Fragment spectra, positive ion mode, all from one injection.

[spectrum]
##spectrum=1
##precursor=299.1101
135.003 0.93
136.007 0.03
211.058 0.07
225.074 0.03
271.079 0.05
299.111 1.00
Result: Ion formula probably C12H20NaO7+. A better scan would help confirm this. RT 1.3 min.

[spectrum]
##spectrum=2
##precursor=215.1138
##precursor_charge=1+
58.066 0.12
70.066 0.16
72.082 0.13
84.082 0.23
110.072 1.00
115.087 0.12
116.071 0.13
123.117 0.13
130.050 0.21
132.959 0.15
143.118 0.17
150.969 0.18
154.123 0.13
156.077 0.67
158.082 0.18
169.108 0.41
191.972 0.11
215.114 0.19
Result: Mass differences fit CH2O2 to 169.108. By mass alone: 158.082 C7H12NO3+, 156.077 C6H10N3O2+, 154.123 C9H16NO+, 130.050 C5H8NO3+, 116.071 C5H10NO2+, 115.087 C5H11N2O+, 110.072 C5H8N3+. Commonly read as 110.072 (histidine immonium), though other structures fit. No confident formula. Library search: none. RT 1.5 min.

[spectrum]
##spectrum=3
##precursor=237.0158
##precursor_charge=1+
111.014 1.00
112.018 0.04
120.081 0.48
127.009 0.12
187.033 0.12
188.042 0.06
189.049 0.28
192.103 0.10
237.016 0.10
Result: Ion C10H9N2OS2+, likely [M+H]+ of C10H8N2OS2; structure open. Class: Pyridines and derivatives. Confidence 0.80. RT 1.5 min.
Ranked candidates for C10H8N2OS2 [M+H]+: 2-pyridin-2-ylsulfinylsulfanylpyridine, [O-][S+](Sc1ccccn1)c1ccccn1 (43%); 1-oxido-2-(pyridin-2-yldisulfanyl)pyridin-1-ium, [O-][n+]1ccccc1SSc1ccccn1 (7%); 4-pyridin-4-ylsulfinylsulfanylpyridine, O=S(Sc1ccncc1)c1ccncc1 (4%); something else (46%)

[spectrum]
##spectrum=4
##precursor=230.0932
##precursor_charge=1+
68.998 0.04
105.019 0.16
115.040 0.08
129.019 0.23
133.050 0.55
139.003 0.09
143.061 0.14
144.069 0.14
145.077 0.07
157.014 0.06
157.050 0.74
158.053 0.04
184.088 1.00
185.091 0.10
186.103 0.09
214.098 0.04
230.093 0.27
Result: Mass differences fit CH2O2 to 184.088. Ion C12H12N3O2+, likely [M+H]+ of C12H11N3O2; structure open. Much of the strong signal is not assigned to this ion. RT 6.6 min.

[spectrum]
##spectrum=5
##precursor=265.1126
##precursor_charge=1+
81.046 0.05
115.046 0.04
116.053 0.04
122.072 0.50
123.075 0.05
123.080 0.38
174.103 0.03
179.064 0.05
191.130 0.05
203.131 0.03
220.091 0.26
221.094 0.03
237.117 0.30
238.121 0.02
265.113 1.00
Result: Mass differences fit CO to 237.117, CH3NO to 220.091. Ion formula C12H17N4OS+; adduct and structure open. A better scan would help confirm this. Confidence 0.91. RT 6.7 min.

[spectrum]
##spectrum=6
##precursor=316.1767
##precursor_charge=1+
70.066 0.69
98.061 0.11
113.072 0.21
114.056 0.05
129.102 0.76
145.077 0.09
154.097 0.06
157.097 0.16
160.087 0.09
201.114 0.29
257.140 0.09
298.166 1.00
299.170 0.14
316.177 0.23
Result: Mass differences fit H2O to 298.166. By mass alone: 160.087 C9H10N3+, 145.077 C9H9N2+, 113.072 C5H9N2O+, 98.061 C5H8NO+. No confident formula. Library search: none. RT 7.5 min.

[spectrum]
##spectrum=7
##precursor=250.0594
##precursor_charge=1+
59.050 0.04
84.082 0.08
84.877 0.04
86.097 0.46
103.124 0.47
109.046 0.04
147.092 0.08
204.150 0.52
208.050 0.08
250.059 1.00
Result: Mass differences fit C2H2O to 208.050. No confident formula. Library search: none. RT 8.5 min.

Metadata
Organism or sample type: Homo sapiens
Mass spectrometer: Q Exactive
Time: 24 h
Material: cultured cells
Treatment: Propionate
Project: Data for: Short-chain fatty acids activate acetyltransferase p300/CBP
